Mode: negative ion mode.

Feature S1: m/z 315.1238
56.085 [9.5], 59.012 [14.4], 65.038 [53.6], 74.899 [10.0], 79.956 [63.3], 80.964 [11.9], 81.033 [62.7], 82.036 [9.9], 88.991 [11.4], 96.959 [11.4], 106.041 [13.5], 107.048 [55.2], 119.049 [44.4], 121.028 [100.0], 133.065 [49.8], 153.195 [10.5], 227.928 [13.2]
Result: Ion formula C18H19O5-; adduct and structure open. Much of the strong signal is not assigned to this ion. tR 235 s. CE 60.

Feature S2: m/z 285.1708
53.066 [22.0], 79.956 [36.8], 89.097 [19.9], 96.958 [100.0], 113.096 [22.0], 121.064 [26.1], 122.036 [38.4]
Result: Tentative composition C15H25O5-. This scan alone may not settle the call. Much of the strong signal is not assigned to this ion. tR 212 s. CE 60.

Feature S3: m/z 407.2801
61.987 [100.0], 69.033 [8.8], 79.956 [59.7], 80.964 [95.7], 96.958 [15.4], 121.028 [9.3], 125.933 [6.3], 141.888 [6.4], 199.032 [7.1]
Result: Tentative composition C24H39O5-. This scan alone may not settle the call. Much of the strong signal is not assigned to this ion. tR 246 s. CE 60.

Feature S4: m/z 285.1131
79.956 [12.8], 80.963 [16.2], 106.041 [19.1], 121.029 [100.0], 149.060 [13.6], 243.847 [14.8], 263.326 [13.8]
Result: Tentative composition C17H17O4-. tR 238 s. CE 60.

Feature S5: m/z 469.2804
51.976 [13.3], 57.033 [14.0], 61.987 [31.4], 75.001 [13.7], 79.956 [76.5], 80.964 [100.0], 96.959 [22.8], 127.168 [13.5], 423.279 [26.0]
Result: Tentative composition C25H41O8-. Another ion of the same compound would help confirm this. Much of the strong signal is not assigned to this ion. tR 259 s. CE 60.

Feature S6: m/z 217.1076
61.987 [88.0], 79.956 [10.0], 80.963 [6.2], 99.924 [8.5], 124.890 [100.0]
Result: Reads as inorganic or metal-containing ion. tR 206 s. CE 60.

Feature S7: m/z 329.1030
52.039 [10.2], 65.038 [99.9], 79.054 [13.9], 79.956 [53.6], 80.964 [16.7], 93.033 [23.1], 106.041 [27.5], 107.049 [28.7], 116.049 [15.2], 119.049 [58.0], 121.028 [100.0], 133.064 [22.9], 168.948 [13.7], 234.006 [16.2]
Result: Tentative composition C18H17O6-. Much of the strong signal is not assigned to this ion. tR 235 s. CE 60.

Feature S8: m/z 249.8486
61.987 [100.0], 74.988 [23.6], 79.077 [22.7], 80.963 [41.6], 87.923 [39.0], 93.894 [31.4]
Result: Reads as inorganic or metal-containing ion. tR 161 s. CE 60.

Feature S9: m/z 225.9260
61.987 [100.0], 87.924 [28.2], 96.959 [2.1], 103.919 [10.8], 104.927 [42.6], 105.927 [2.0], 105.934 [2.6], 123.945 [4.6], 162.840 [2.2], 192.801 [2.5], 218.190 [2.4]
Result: Reads as inorganic or metal-containing ion. tR 161 s. CE 60.

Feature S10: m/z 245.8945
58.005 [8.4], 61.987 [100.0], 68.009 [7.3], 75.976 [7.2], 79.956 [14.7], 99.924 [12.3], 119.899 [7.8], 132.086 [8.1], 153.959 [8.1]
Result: Reads as inorganic or metal-containing ion. This scan alone may not settle the call. tR 163 s. CE 60.

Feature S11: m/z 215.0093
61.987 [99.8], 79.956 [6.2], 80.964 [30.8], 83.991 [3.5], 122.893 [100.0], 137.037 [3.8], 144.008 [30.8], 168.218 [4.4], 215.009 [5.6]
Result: Reads as inorganic or metal-containing ion. tR 171 s. CE 60.

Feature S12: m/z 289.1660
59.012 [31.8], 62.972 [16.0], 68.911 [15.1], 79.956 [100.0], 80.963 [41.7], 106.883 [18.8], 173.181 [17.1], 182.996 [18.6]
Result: Tentative composition C14H25O6-. This scan alone may not settle the call. Much of the strong signal is not assigned to this ion. tR 188 s. CE 60.

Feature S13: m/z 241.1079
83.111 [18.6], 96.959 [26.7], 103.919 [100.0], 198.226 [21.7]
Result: Tentative composition C12H17O5-. Much of the strong signal is not assigned to this ion. tR 207 s. CE 60.

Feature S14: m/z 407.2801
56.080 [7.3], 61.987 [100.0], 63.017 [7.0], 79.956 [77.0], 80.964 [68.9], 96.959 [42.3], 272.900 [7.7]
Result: Tentative composition C24H39O5-. This scan alone may not settle the call. Much of the strong signal is not assigned to this ion. tR 234 s. CE 60.

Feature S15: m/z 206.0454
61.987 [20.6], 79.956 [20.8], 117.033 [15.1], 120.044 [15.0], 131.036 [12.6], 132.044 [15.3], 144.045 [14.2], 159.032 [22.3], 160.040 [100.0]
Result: Tentative composition C10H8NO4-. This scan alone may not settle the call. tR 197 s. CE 60.

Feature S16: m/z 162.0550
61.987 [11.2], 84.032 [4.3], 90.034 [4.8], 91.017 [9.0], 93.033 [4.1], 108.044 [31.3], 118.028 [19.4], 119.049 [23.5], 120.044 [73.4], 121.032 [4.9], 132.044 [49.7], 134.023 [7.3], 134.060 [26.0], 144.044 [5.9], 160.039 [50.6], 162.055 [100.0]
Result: Mass differences fit CO to 134.060, CH2O to 132.044, C2H2O to 120.044, HNCO to 119.049. tR 225 s. CE 60.

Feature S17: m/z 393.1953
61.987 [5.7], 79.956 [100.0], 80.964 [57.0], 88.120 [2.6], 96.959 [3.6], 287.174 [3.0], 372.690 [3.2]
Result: Tentative composition C18H33O7S-. This scan alone may not settle the call. Much of the strong signal is not assigned to this ion. tR 255 s. CE 60.

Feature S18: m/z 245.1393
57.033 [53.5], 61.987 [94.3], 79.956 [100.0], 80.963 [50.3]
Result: Tentative composition C12H21O5-. This scan alone may not settle the call. Much of the strong signal is not assigned to this ion. tR 203 s. CE 60.

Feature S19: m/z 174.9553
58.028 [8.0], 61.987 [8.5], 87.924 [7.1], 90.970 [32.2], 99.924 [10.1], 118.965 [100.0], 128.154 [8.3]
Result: Reads as inorganic or metal-containing ion. tR 165 s. CE 60.

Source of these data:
Organism or sample type: Rattus norvegicus
Acquired on: Thermo Q Exactive Orbitrap
This injection: material: feces; dose: 0.07875 g/kg body weight; health: CCl4-induced liver fibrosis; treatment: Rhododendron molle extract; time: 2 weeks; sample source: RM
Data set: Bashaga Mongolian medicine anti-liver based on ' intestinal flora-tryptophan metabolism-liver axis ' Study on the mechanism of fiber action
